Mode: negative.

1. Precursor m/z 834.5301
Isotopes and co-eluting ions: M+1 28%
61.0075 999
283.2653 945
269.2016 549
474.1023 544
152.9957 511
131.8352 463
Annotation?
Best ion formula, uncertain: C46H77NO10P-. This scan alone may not settle the call. tR 936 s.

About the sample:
Sample origin: Mus musculus
MS platform: Thermo Q Exactive HF-X Orbitrap
Study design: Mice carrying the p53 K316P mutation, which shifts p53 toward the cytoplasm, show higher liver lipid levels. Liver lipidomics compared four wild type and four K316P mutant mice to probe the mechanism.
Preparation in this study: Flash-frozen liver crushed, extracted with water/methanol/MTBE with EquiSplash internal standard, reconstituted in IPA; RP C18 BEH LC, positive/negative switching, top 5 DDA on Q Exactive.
Material: liver
Extract: water/methanol/MTBE liquid-liquid partition
Strain: C57BL/6J
Method: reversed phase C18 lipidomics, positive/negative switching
Genotype: wild type
Data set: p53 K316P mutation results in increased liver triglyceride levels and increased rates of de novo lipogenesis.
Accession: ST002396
